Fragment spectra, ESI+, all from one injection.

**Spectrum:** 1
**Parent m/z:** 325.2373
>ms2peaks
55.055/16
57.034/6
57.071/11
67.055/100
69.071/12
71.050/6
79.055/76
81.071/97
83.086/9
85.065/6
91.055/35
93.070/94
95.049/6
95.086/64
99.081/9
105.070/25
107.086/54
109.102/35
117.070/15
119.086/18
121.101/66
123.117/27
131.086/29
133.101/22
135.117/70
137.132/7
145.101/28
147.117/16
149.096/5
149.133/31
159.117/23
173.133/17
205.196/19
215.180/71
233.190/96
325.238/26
Probably MG 16:3, C19H32O4, as [M+H]+. Collision energy 27.5.
Assigned peaks: 325.238: precursor; 233.190: C16H25O+ (loss of C3H8O3); 215.180: C16H23+ (loss of C3H10O4); 205.196: C15H25+ (loss of C4H8O4); 173.133: C13H17+ (loss of C6H16O4); 159.117: C12H15+ (loss of C7H18O4); 149.133: C11H17+ (loss of C8H16O4); 149.096: C10H13O+ (loss of C9H20O3); 147.117: C11H15+ (loss of C8H18O4); 145.101: C11H13+ (loss of C8H20O4); 137.132: C10H17+ (loss of C9H16O4); 135.117: C10H15+ (loss of C9H18O4); 133.101: C10H13+ (loss of C9H20O4); 131.086: C10H11+ (loss of C9H22O4); 123.117: C9H15+; 121.101: C9H13+; 119.086: C9H11+; 117.070: C9H9+; 109.102: C8H13+; 107.086: C8H11+; 105.070: C8H9+; 99.081: C6H11O+; 95.086: C7H11+; 95.049: C6H7O+; 93.070: C7H9+; 91.055: C7H7+; 85.065: C5H9O+; 83.086: C6H11+; 81.071: C6H9+; 79.055: C6H7+; 71.050: C4H7O+; 69.071: C5H9+; 67.055: C5H7+; 57.071: C4H9+; 57.034: C3H5O+; 55.055: C4H7+

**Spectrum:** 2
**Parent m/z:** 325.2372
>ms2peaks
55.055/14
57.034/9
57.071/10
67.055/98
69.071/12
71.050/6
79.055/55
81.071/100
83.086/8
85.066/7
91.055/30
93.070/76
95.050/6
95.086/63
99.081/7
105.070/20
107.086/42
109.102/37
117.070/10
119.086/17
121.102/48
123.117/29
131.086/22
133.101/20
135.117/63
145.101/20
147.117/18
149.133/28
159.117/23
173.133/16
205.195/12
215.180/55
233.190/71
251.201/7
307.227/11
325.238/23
Probably MG 16:3, C19H32O4, as [M+H]+. Collision energy 27.5.
Assigned peaks: 325.238: precursor; 307.227: C19H31O3+ (loss of H2O); 251.201: C16H27O2+ (loss of C3H6O2); 233.190: C16H25O+ (loss of C3H8O3); 215.180: C16H23+ (loss of C3H10O4); 205.195: C15H25+ (loss of C4H8O4); 173.133: C13H17+ (loss of C6H16O4); 159.117: C12H15+ (loss of C7H18O4); 149.133: C11H17+ (loss of C8H16O4); 147.117: C11H15+ (loss of C8H18O4); 145.101: C11H13+ (loss of C8H20O4); 135.117: C10H15+ (loss of C9H18O4); 133.101: C10H13+ (loss of C9H20O4); 131.086: C10H11+ (loss of C9H22O4); 123.117: C9H15+; 121.102: C9H13+; 119.086: C9H11+; 117.070: C9H9+; 109.102: C8H13+; 107.086: C8H11+; 105.070: C8H9+; 99.081: C6H11O+; 95.086: C7H11+; 95.050: C6H7O+; 93.070: C7H9+; 91.055: C7H7+; 85.066: C5H9O+; 83.086: C6H11+; 81.071: C6H9+; 79.055: C6H7+; 71.050: C4H7O+; 69.071: C5H9+; 67.055: C5H7+; 57.071: C4H9+; 57.034: C3H5O+; 55.055: C4H7+

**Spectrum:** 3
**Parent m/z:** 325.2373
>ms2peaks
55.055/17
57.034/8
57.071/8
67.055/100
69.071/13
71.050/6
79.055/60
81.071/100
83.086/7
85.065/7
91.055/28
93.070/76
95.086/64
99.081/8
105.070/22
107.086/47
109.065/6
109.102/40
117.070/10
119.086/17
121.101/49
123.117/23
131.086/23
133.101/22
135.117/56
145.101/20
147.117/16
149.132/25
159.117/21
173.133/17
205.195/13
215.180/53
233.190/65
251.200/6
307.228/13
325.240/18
Probably MG 16:3, C19H32O4, as [M+H]+. Collision energy 27.5.
Assigned peaks: 325.240: precursor; 307.228: C19H31O3+ (loss of H2O); 251.200: C16H27O2+ (loss of C3H6O2); 233.190: C16H25O+ (loss of C3H8O3); 215.180: C16H23+ (loss of C3H10O4); 205.195: C15H25+ (loss of C4H8O4); 173.133: C13H17+ (loss of C6H16O4); 159.117: C12H15+ (loss of C7H18O4); 149.132: C11H17+ (loss of C8H16O4); 147.117: C11H15+ (loss of C8H18O4); 145.101: C11H13+ (loss of C8H20O4); 135.117: C10H15+ (loss of C9H18O4); 133.101: C10H13+ (loss of C9H20O4); 131.086: C10H11+ (loss of C9H22O4); 123.117: C9H15+; 121.101: C9H13+; 119.086: C9H11+; 117.070: C9H9+; 109.102: C8H13+; 109.065: C7H9O+; 107.086: C8H11+; 105.070: C8H9+; 99.081: C6H11O+; 95.086: C7H11+; 93.070: C7H9+; 91.055: C7H7+; 85.065: C5H9O+; 83.086: C6H11+; 81.071: C6H9+; 79.055: C6H7+; 71.050: C4H7O+; 69.071: C5H9+; 67.055: C5H7+; 57.071: C4H9+; 57.034: C3H5O+; 55.055: C4H7+

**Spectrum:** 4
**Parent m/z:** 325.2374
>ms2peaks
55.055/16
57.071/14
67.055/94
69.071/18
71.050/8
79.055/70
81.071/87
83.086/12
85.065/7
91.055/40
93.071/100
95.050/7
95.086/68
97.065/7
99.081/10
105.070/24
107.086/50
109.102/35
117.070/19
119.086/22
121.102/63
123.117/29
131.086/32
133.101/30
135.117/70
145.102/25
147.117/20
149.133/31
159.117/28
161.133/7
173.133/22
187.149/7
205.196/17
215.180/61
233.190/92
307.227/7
Probably MG 16:3, C19H32O4, as [M+H]+. Collision energy 27.5.
Assigned peaks: 307.227: C19H31O3+ (loss of H2O); 233.190: C16H25O+ (loss of C3H8O3); 215.180: C16H23+ (loss of C3H10O4); 205.196: C15H25+ (loss of C4H8O4); 173.133: C13H17+ (loss of C6H16O4); 161.133: C12H17+ (loss of C7H16O4); 159.117: C12H15+ (loss of C7H18O4); 149.133: C11H17+ (loss of C8H16O4); 147.117: C11H15+ (loss of C8H18O4); 145.102: C11H13+ (loss of C8H20O4); 135.117: C10H15+ (loss of C9H18O4); 133.101: C10H13+ (loss of C9H20O4); 131.086: C10H11+ (loss of C9H22O4); 123.117: C9H15+; 121.102: C9H13+; 119.086: C9H11+; 117.070: C9H9+; 109.102: C8H13+; 107.086: C8H11+; 105.070: C8H9+; 99.081: C6H11O+; 97.065: C6H9O+; 95.086: C7H11+; 95.050: C6H7O+; 93.071: C7H9+; 91.055: C7H7+; 85.065: C5H9O+; 83.086: C6H11+; 81.071: C6H9+; 79.055: C6H7+; 71.050: C4H7O+; 69.071: C5H9+; 67.055: C5H7+; 57.071: C4H9+; 55.055: C4H7+

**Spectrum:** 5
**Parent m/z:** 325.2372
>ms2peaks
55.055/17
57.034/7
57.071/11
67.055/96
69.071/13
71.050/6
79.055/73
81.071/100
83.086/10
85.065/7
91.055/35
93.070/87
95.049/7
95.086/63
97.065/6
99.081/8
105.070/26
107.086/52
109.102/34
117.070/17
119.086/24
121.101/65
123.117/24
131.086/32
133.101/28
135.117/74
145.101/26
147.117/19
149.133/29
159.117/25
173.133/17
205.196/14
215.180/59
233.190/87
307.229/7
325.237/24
Probably MG 16:3, C19H32O4, as [M+H]+. Collision energy 27.5.
Assigned peaks: 325.237: precursor; 233.190: C16H25O+ (loss of C3H8O3); 215.180: C16H23+ (loss of C3H10O4); 205.196: C15H25+ (loss of C4H8O4); 173.133: C13H17+ (loss of C6H16O4); 159.117: C12H15+ (loss of C7H18O4); 149.133: C11H17+ (loss of C8H16O4); 147.117: C11H15+ (loss of C8H18O4); 145.101: C11H13+ (loss of C8H20O4); 135.117: C10H15+ (loss of C9H18O4); 133.101: C10H13+ (loss of C9H20O4); 131.086: C10H11+ (loss of C9H22O4); 123.117: C9H15+; 121.101: C9H13+; 119.086: C9H11+; 117.070: C9H9+; 109.102: C8H13+; 107.086: C8H11+; 105.070: C8H9+; 99.081: C6H11O+; 97.065: C6H9O+; 95.086: C7H11+; 95.049: C6H7O+; 93.070: C7H9+; 91.055: C7H7+; 85.065: C5H9O+; 83.086: C6H11+; 81.071: C6H9+; 79.055: C6H7+; 71.050: C4H7O+; 69.071: C5H9+; 67.055: C5H7+; 57.071: C4H9+; 57.034: C3H5O+; 55.055: C4H7+

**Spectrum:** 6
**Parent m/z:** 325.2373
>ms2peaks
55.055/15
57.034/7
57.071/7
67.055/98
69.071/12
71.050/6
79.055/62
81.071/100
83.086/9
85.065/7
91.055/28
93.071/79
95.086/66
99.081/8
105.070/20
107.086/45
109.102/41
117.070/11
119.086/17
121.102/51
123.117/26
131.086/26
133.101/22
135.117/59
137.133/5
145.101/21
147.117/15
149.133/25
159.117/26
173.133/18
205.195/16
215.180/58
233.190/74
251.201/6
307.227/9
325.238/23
Probably MG 16:3, C19H32O4, as [M+H]+. Collision energy 27.5.
Assigned peaks: 325.238: precursor; 251.201: C16H27O2+ (loss of C3H6O2); 233.190: C16H25O+ (loss of C3H8O3); 215.180: C16H23+ (loss of C3H10O4); 205.195: C15H25+ (loss of C4H8O4); 173.133: C13H17+ (loss of C6H16O4); 159.117: C12H15+ (loss of C7H18O4); 149.133: C11H17+ (loss of C8H16O4); 147.117: C11H15+ (loss of C8H18O4); 145.101: C11H13+ (loss of C8H20O4); 137.133: C10H17+ (loss of C9H16O4); 135.117: C10H15+ (loss of C9H18O4); 133.101: C10H13+ (loss of C9H20O4); 131.086: C10H11+ (loss of C9H22O4); 123.117: C9H15+; 121.102: C9H13+; 119.086: C9H11+; 117.070: C9H9+; 109.102: C8H13+; 107.086: C8H11+; 105.070: C8H9+; 99.081: C6H11O+; 95.086: C7H11+; 93.071: C7H9+; 91.055: C7H7+; 85.065: C5H9O+; 83.086: C6H11+; 81.071: C6H9+; 79.055: C6H7+; 71.050: C4H7O+; 69.071: C5H9+; 67.055: C5H7+; 57.071: C4H9+; 57.034: C3H5O+; 55.055: C4H7+

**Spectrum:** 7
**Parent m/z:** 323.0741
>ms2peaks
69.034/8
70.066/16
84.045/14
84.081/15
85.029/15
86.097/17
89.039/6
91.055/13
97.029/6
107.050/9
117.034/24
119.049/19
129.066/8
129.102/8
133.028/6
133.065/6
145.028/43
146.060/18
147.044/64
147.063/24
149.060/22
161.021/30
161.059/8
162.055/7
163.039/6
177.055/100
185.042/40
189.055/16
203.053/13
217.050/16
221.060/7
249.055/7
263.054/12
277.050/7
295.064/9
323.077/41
Neutral losses: C2H4O2 to 263.054, C6H10O5 to 161.021. Fragments with one fitting formula: 146.060 C9H8NO+, 133.065 C9H9O+, 129.102 C6H13N2O+, 107.050 C7H7O+, 97.029 C5H5O2+, 91.055 C7H7+, 89.039 C7H5+, 86.097 C5H12N+, 85.029 C4H5O2+, 84.081 C5H10N+, 84.045 C4H6NO+. Often a marker: 86.097 (leucine or isoleucine immonium), 84.081 (lysine or pipecolate immonium); isomers are possible. Collision energy 27.5.

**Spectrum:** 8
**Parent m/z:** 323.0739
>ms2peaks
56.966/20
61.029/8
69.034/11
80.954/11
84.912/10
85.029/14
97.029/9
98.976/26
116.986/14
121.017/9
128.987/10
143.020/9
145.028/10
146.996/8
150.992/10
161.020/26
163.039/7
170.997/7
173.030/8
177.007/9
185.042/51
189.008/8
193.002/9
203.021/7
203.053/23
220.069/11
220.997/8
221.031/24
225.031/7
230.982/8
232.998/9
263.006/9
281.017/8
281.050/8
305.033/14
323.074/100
Neutral losses: C6H10O5 to 161.020. Fragments with one fitting formula: 97.029 C5H5O2+, 85.029 C4H5O2+. Collision energy 27.5.

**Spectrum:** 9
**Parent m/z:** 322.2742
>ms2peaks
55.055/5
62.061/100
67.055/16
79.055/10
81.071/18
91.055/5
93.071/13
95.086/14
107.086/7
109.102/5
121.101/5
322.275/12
A weak lead: NAE 18:3, C20H35NO2, [M+H]+. Collision energy 27.5.
Assigned peaks: 322.275: precursor; 121.101: C9H13+; 109.102: C8H13+; 107.086: C8H11+; 95.086: C7H11+; 93.071: C7H9+; 91.055: C7H7+; 81.071: C6H9+; 79.055: C6H7+; 67.055: C5H7+; 62.061: C2H8NO+; 55.055: C4H7+

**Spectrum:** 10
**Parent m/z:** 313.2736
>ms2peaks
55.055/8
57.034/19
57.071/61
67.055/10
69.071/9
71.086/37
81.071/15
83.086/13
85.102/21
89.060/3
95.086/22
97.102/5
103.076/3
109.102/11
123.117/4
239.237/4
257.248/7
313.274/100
Probably MG 16:0, C19H38O4, as [M+H-H2O]+. Collision energy 27.5.
Assigned peaks: 313.274: precursor; 257.248: C16H33O2+ (loss of C3H4O); 239.237: C16H31O+ (loss of C3H6O2); 123.117: C9H15+ (loss of C10H22O3); 109.102: C8H13+; 103.076: C5H11O2+; 97.102: C7H13+; 95.086: C7H11+; 85.102: C6H13+; 83.086: C6H11+; 81.071: C6H9+; 71.086: C5H11+; 69.071: C5H9+; 67.055: C5H7+; 57.071: C4H9+; 57.034: C3H5O+; 55.055: C4H7+

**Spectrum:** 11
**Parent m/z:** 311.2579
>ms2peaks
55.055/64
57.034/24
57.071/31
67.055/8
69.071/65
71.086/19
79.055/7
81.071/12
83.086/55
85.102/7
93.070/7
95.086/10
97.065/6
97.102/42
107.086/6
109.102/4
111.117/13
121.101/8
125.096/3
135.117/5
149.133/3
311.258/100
A weak lead: MG 16:1, C19H36O4, [M+H-H2O]+. Collision energy 27.5.
Assigned peaks: 311.258: precursor; 149.133: C11H17+ (loss of C8H18O3); 135.117: C10H15+ (loss of C9H20O3); 125.096: C8H13O+ (loss of C11H22O2); 121.101: C9H13+ (loss of C10H22O3); 111.117: C8H15+; 109.102: C8H13+; 107.086: C8H11+; 97.102: C7H13+; 97.065: C6H9O+; 95.086: C7H11+; 93.070: C7H9+; 85.102: C6H13+; 83.086: C6H11+; 81.071: C6H9+; 79.055: C6H7+; 71.086: C5H11+; 69.071: C5H9+; 67.055: C5H7+; 57.071: C4H9+; 57.034: C3H5O+; 55.055: C4H7+

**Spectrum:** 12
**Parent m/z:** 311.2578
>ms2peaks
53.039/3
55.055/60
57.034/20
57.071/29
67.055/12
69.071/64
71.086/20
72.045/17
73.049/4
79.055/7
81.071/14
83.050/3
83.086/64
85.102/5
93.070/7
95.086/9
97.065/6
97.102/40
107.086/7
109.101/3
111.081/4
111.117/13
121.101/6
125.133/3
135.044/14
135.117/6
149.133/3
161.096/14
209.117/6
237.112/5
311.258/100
A weak lead: MG 16:1, C19H36O4, [M+H-H2O]+. Collision energy 27.5.
Assigned peaks: 311.258: precursor; 161.096: C11H13O+ (loss of C8H22O2); 149.133: C11H17+ (loss of C8H18O3); 135.117: C10H15+ (loss of C9H20O3); 125.133: C9H17+ (loss of C10H18O3); 121.101: C9H13+ (loss of C10H22O3); 111.117: C8H15+; 111.081: C7H11O+; 109.101: C8H13+; 107.086: C8H11+; 97.102: C7H13+; 97.065: C6H9O+; 95.086: C7H11+; 93.070: C7H9+; 85.102: C6H13+; 83.086: C6H11+; 83.050: C5H7O+; 81.071: C6H9+; 79.055: C6H7+; 71.086: C5H11+; 69.071: C5H9+; 67.055: C5H7+; 57.071: C4H9+; 57.034: C3H5O+; 55.055: C4H7+; 53.039: C4H5+

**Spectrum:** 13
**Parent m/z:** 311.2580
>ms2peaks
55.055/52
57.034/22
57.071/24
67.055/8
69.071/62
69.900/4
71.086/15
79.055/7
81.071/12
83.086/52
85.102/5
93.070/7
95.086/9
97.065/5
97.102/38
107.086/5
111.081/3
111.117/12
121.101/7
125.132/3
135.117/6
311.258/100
A weak lead: MG 16:1, C19H36O4, [M+H-H2O]+. Collision energy 27.5.
Assigned peaks: 311.258: precursor; 135.117: C10H15+ (loss of C9H20O3); 125.132: C9H17+ (loss of C10H18O3); 121.101: C9H13+ (loss of C10H22O3); 111.117: C8H15+; 111.081: C7H11O+; 107.086: C8H11+; 97.102: C7H13+; 97.065: C6H9O+; 95.086: C7H11+; 93.070: C7H9+; 85.102: C6H13+; 83.086: C6H11+; 81.071: C6H9+; 79.055: C6H7+; 71.086: C5H11+; 69.071: C5H9+; 67.055: C5H7+; 57.071: C4H9+; 57.034: C3H5O+; 55.055: C4H7+

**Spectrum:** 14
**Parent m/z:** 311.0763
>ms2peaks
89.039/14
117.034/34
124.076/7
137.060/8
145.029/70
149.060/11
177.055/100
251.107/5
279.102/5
Tentatively feruloyl malate, COc1cc(C=CC(=O)OC(CC(=O)O)C(=O)O)ccc1O (C14H14O8, [M+H]+). Class: Cinnamic acids and derivatives. Collision energy 27.5.
Assigned peaks: 177.055: C10H9O3+ (loss of C4H6O5); 149.060: C9H9O2+ (loss of C5H6O6); 145.029: C9H5O2+ (loss of C5H10O6); 137.060: C8H9O2+ (loss of C6H6O6); 117.034: C8H5O+ (loss of C6H10O7); 89.039: C7H5+
Candidates for C14H14O8 [M+H]+, with the chance of each: feruloyl malate, COc1cc(C=CC(=O)OC(CC(=O)O)C(=O)O)ccc1O: 0.55; something else: 0.45

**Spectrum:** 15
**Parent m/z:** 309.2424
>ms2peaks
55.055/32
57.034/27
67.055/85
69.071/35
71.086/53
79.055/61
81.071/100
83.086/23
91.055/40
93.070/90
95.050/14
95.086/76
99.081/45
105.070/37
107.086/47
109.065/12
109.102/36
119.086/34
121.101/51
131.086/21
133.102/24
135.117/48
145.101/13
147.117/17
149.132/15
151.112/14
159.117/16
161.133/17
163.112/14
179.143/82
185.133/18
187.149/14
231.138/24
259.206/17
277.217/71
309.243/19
Probably FA 18:3;O methyl ester, C19H32O3, as [M+H]+. Collision energy 27.5.
Assigned peaks: 309.243: precursor; 277.217: C18H29O2+ (loss of CH4O); 259.206: C18H27O+ (loss of CH6O2); 179.143: C12H19O+ (loss of C7H14O2); 163.112: C11H15O+ (loss of C8H18O2); 161.133: C12H17+ (loss of C7H16O3); 159.117: C12H15+ (loss of C7H18O3); 151.112: C10H15O+ (loss of C9H18O2); 149.132: C11H17+ (loss of C8H16O3); 147.117: C11H15+ (loss of C8H18O3); 145.101: C11H13+ (loss of C8H20O3); 135.117: C10H15+ (loss of C9H18O3); 133.102: C10H13+ (loss of C9H20O3); 131.086: C10H11+ (loss of C9H22O3); 121.101: C9H13+ (loss of C10H20O3); 119.086: C9H11+ (loss of C10H22O3); 109.102: C8H13+; 109.065: C7H9O+; 107.086: C8H11+; 105.070: C8H9+; 99.081: C6H11O+; 95.086: C7H11+; 95.050: C6H7O+; 93.070: C7H9+; 91.055: C7H7+; 83.086: C6H11+; 81.071: C6H9+; 79.055: C6H7+; 71.086: C5H11+; 69.071: C5H9+; 67.055: C5H7+; 57.034: C3H5O+; 55.055: C4H7+

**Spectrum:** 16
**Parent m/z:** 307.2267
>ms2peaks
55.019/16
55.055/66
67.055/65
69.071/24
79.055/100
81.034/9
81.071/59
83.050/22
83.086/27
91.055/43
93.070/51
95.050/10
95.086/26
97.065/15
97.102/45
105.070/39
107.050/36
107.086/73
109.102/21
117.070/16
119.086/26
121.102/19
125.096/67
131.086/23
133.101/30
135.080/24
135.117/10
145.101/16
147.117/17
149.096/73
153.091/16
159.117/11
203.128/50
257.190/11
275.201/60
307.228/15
A weak lead: FA 18:4;O methyl ester, C19H30O3, [M+H]+. Collision energy 27.5.
Assigned peaks: 307.228: precursor; 275.201: C18H27O2+ (loss of CH4O); 257.190: C18H25O+ (loss of CH6O2); 159.117: C12H15+ (loss of C7H16O3); 153.091: C9H13O2+ (loss of C10H18O); 149.096: C10H13O+ (loss of C9H18O2); 147.117: C11H15+ (loss of C8H16O3); 145.101: C11H13+ (loss of C8H18O3); 135.117: C10H15+ (loss of C9H16O3); 135.080: C9H11O+ (loss of C10H20O2); 133.101: C10H13+ (loss of C9H18O3); 131.086: C10H11+ (loss of C9H20O3); 125.096: C8H13O+ (loss of C11H18O2); 121.102: C9H13+ (loss of C10H18O3); 119.086: C9H11+ (loss of C10H20O3); 117.070: C9H9+ (loss of C10H22O3); 109.102: C8H13+ (loss of C11H18O3); 107.086: C8H11+; 107.050: C7H7O+; 105.070: C8H9+; 97.102: C7H13+; 97.065: C6H9O+; 95.086: C7H11+; 95.050: C6H7O+; 93.070: C7H9+; 91.055: C7H7+; 83.086: C6H11+; 83.050: C5H7O+; 81.071: C6H9+; 81.034: C5H5O+; 79.055: C6H7+; 69.071: C5H9+; 67.055: C5H7+; 55.055: C4H7+; 55.019: C3H3O+

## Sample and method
Study organism: Raphanus sativus
Mass spectrometer: Q Exactive
Data set: Reference metabolome of Raphanus sativus, several tissues, redundant spectra removed
